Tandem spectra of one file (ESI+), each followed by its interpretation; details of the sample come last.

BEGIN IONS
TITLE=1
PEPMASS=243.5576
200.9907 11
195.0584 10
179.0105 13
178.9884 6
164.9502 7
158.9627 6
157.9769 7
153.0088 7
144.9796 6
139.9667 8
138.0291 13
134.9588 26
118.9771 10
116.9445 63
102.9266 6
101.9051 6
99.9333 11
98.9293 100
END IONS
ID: Reads as inorganic or metal-containing ion. Estimated probability 0.80. Elutes at 0.3 min.

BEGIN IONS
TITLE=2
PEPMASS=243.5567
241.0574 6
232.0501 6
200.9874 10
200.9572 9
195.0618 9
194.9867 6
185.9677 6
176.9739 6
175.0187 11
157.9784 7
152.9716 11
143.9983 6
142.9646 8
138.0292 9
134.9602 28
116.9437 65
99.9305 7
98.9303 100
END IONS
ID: Reads as inorganic or metal-containing ion. Estimated probability 0.80. Elutes at 1.1 min.

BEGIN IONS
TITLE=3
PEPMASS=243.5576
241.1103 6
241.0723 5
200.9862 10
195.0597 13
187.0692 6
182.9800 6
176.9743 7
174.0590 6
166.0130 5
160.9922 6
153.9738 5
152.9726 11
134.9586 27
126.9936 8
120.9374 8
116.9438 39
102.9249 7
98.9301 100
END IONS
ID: Reads as inorganic or metal-containing ion. Estimated probability 0.80. Elutes at 3.6 min.

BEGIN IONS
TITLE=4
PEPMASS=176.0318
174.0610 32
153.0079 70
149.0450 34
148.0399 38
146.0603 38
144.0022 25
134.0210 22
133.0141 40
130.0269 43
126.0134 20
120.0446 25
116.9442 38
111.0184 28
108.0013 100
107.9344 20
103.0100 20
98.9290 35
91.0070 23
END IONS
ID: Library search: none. Formula: undetermined. Precursor loses C2H2O to 134.0210. Elutes at 4.2 min.

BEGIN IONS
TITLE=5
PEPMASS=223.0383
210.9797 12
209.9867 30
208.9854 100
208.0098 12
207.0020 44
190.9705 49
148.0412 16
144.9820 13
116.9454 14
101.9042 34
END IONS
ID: Reads as inorganic or metal-containing ion. Estimated probability 0.80. Elutes at 4.7 min.

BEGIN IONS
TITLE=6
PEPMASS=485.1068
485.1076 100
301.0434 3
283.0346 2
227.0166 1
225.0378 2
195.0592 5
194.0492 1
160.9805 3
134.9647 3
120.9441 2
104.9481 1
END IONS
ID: Reads as inorganic or metal-containing ion. This scan alone may not settle the call. Estimated probability 0.78. Elutes at 5.8 min.

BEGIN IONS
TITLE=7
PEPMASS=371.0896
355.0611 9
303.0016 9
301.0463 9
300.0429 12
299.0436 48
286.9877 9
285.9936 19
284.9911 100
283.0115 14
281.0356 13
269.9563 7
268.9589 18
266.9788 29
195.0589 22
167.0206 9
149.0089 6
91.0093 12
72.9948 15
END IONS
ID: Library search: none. Candidate ion formulas, none certain: C19H19N2O2S2+ (66% of fragment height). Elutes at 6.2 min.

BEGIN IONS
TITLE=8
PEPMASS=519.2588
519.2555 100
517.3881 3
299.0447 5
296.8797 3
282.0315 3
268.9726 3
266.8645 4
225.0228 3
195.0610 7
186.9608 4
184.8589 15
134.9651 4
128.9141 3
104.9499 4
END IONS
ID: Ion formula probably C26H40NaO9+. Elutes at 6.3 min.

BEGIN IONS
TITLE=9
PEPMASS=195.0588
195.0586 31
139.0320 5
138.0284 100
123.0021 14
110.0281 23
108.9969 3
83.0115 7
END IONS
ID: Ion formula probably C10H12O2P+. May be an in-source fragment. Much of the strong signal is not assigned to this ion. Elutes at 6.3 min.

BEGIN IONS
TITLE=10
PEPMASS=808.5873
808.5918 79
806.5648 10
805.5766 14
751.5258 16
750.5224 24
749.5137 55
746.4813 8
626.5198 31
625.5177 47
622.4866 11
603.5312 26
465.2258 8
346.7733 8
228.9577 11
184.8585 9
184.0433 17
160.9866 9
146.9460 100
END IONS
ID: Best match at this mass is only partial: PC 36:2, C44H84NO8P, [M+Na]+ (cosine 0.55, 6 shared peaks). Formula: undetermined. Precursor loses C3H9N to 749.5137. Elutes at 6.3 min.

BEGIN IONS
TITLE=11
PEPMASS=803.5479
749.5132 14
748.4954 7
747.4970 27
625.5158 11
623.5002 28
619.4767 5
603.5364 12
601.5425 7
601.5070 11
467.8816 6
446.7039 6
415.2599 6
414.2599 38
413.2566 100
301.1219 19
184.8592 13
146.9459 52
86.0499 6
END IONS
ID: Ion formula probably C48H76NaO8+. This scan alone may not settle the call. Elutes at 6.7 min.

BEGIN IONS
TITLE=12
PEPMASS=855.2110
855.2117 100 precursor
430.0801 1
429.0786 1
373.0824 2 C24H14NaO3+
372.0923 2
371.0869 2
361.0147 1
360.0140 1
359.0128 2
358.0530 1
357.0564 4
356.0561 4
355.0544 5
300.0472 1
299.0461 2
284.9904 1
224.0395 1
223.0388 2
END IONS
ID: Ion formula probably C42H40NaO18+. This scan alone may not settle the call. Estimated probability 0.73. Elutes at 7.6 min.

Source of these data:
Acquired on: impact HD
This injection: run type: blank
Project: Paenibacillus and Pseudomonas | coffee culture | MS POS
Keywords: Coffee, Microbial culture
